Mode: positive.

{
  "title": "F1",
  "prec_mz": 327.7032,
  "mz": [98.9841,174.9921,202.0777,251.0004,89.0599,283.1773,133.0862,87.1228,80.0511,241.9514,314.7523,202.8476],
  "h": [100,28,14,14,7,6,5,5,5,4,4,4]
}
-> By mass alone: 89.0599 C4H9O2+. The spectrum may be mixed. tR 1638 s. Energy setting: 25.

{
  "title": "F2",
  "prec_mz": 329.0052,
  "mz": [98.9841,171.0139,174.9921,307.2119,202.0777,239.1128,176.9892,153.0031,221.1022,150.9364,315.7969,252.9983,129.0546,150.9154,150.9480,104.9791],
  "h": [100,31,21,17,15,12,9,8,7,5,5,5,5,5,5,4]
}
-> Formula candidates: C12H10O9P+ (score 0.74, explains 45%). tR 1638 s. Energy setting: 25.

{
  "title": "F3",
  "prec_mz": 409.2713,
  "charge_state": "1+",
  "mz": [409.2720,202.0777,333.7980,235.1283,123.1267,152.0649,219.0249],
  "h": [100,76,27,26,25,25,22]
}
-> Ion formula probably C22H42KO4+. This ion alone may not settle the call. tR 1644 s. Energy setting: 25.

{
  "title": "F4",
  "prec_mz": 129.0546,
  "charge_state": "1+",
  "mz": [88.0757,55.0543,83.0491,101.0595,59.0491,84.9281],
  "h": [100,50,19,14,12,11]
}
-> Composition C6H9O3+; not identified further. May be an in-source fragment. Much of the strong signal is not assigned to this ion. tR 1655 s. Energy setting: 25.

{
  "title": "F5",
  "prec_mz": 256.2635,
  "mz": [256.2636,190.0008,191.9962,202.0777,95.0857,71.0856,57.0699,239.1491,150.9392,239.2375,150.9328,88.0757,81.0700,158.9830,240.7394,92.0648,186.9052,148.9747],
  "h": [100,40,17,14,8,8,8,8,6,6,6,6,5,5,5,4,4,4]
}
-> Ion formula probably C16H34NO+. This spectrum alone may not be enough to confirm it. tR 1666 s. Energy setting: 25.

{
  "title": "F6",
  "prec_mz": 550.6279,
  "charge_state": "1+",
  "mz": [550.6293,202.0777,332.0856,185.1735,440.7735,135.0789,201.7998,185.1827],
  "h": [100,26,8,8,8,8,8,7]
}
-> Ion formula probably C38H80N+. tR 1693 s. Energy setting: 25.

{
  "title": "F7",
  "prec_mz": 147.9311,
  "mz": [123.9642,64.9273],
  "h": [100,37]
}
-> Likely inorganic or metal-containing ion. tR 1693 s. Energy setting: 25.

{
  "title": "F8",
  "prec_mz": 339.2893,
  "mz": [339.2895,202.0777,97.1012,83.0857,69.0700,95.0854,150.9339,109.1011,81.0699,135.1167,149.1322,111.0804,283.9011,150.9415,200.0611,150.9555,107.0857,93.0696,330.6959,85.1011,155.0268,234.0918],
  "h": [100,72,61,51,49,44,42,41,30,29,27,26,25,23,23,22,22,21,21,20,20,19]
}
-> Composition C21H39O3+; not identified further. tR 1708 s. Energy setting: 25.
Fragment ions: 339.2895 C21H39O3+ (precursor); 149.1322 C11H17+; 135.1167 C10H15+; 111.0804 C7H11O+; 109.1011 C8H13+; 107.0857 C8H11+; 97.1012 C7H13+; 95.0854 C7H11+; 93.0696 C7H9+; 85.1011 C6H13+; 83.0857 C6H11+; 81.0699 C6H9+; 69.0700 C5H9+
Structure candidates for C21H38O3 [M+H]+, most likely first: 9% Glycidyl oleate, CCCCCCCCC=CCCCCCCCC(=O)OCC1CO1; 91% not listed

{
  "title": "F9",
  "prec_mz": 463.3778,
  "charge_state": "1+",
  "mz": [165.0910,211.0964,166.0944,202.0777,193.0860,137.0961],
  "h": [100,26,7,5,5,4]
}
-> Ion formula probably C29H51O4+. tR 1734 s. Energy setting: 25.
Fragment ions: 211.0964 C11H15O4+; 193.0860 C11H13O3+; 165.0910 C10H13O2+; 137.0961 C9H13O+

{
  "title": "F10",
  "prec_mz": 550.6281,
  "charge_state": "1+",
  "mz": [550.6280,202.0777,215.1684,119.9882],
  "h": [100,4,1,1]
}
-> Composition C38H80N+; not identified further. tR 1736 s. Energy setting: 25.

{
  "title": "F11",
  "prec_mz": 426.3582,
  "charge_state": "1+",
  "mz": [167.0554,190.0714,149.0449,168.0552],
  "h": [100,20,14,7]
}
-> Likely siloxane background ion. tR 1790 s. Energy setting: 25.

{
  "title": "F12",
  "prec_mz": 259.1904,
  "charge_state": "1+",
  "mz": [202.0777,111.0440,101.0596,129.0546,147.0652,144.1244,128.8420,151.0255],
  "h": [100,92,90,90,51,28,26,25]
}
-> Composition C14H27O4+; not identified further. Class: Fatty Acyls. tR 1896 s. Energy setting: 25.
Fragment ions: 147.0652 C6H11O4+; 129.0546 C6H9O3+; 111.0440 C6H7O2+; 101.0596 C5H9O2+

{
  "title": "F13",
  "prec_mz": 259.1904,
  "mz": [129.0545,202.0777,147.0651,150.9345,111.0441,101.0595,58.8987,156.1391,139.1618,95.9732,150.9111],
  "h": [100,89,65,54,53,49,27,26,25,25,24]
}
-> Composition C14H27O4+; not identified further. This scan alone may not settle the call. Much of the strong signal is not assigned to this ion. tR 1977 s. Energy setting: 25.

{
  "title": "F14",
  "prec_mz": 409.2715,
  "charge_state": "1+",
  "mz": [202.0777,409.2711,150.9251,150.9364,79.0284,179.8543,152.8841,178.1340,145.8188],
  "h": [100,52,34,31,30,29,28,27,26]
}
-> Composition C22H42KO4+; not identified further. This ion alone may not settle the call. tR 1997 s. Energy setting: 25.

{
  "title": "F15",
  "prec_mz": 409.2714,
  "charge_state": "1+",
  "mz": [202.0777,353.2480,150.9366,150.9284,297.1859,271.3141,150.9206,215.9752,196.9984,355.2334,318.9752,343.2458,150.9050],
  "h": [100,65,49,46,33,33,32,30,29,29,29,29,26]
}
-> Composition C22H42KO4+; not identified further. This ion alone may not settle the call. tR 2061 s. Energy setting: 25.

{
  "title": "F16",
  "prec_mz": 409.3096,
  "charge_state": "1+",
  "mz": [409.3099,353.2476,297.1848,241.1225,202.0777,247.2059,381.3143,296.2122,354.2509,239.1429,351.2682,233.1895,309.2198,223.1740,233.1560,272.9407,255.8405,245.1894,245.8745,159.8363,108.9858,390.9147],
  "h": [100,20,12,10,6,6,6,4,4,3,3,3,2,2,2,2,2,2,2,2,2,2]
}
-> Ion C28H41O2+, likely [M+H]+ of C28H40O2; structure open. tR 2096 s. Energy setting: 25.
Fragment ions: 409.3099 C28H41O2+ (precursor); 381.3143 C27H41O+ (CO lost); 353.2476 C24H33O2+ (C4H8 lost); 351.2682 C25H35O+ (C3H6O lost); 309.2198 C22H29O+; 297.1848 C20H25O2+; 296.2122 C21H28O+•; 247.2059 C17H27O+; 245.1894 C17H25O+; 241.1225 C16H17O2+; 239.1429 C17H19O+; 233.1895 C16H25O+
Structure candidates for C28H40O2 [M+H]+, most likely first: 23% CC(C)(C)C1=CC(=C2C=C(C(C)(C)C)C(=O)C(C(C)(C)C)=C2)C=C(C(C)(C)C)C1=O; 8% CC(C)(C)C1=CC(=O)C=C(C(C)(C)C)C1=C1C(C(C)(C)C)=CC(=O)C=C1C(C)(C)C; 8% CCC(C)C1=CC(=C2C=C(C(C)CC)C(=O)C(C(C)CC)=C2)C=C(C(C)CC)C1=O; 5% CC(C)(C)C1=CC(=C2C=C(C(C)(C)C)C(=O)C(C(C)(C)C)=C2)C(=O)C(C(C)(C)C)=C1; 5% CC(C)(C)C1=CC(=C2C(C(C)(C)C)=CC(=O)C=C2C(C)(C)C)C=C(C(C)(C)C)C1=O; 51% not listed

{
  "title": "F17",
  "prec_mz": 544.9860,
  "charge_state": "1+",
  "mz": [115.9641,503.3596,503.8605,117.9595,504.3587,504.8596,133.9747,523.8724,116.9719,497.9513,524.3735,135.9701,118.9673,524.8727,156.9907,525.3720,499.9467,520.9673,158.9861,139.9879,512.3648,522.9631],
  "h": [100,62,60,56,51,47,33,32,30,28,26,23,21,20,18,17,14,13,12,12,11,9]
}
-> Likely inorganic or metal-containing ion. tR 2097 s. Energy setting: 25.

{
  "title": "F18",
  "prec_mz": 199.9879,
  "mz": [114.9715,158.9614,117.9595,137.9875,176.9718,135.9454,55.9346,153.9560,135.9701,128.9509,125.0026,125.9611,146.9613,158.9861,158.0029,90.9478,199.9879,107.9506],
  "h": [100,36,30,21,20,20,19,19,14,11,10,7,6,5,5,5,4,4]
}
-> Likely inorganic or metal-containing ion. tR 2107 s. Energy setting: 25.

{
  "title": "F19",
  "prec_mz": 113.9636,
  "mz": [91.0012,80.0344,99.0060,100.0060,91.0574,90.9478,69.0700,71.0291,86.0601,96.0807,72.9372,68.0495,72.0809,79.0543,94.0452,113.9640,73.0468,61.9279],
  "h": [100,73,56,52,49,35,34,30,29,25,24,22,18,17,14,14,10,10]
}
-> Not annotated. tR 2113 s. Energy setting: 25.

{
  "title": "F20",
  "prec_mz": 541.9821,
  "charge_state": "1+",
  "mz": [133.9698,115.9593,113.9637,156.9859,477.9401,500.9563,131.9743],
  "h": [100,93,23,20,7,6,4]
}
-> Likely inorganic or metal-containing ion. tR 2120 s. Energy setting: 25.

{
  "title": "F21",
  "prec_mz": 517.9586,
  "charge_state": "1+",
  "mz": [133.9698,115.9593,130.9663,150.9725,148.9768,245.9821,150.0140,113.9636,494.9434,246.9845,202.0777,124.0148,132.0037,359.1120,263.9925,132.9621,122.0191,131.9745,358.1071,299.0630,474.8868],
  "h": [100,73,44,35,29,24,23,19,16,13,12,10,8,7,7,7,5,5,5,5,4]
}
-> Likely inorganic or metal-containing ion. tR 2128 s. Energy setting: 25.

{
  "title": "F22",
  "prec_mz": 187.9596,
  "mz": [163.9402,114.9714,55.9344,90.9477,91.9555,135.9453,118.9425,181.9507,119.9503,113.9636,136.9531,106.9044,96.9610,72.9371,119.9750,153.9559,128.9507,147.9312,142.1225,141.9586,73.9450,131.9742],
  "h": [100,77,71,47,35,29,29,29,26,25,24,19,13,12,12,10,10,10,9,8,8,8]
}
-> Likely inorganic or metal-containing ion. tR 2164 s. Energy setting: 25.

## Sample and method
Sample origin: Homo sapiens
MS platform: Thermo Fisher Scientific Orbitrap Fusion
Material: breast milk
Clinical group: maternal vitamin D sufficient (25-D >45 ng/mL)
Extract: methanol
Run details: chromatography: Reversed phase; Phenomenex Luna C18 (100 mm x 1 mm, 3-micron, 100 angstrom Pore); vitamin d status: High; sample source: Maternal Breast Milk MS Ionization
Data set: Maternal Vitamin D Status Influences Neuroactive Metabolites in Breast Milk and Shapes the Infant Gut Metabolome
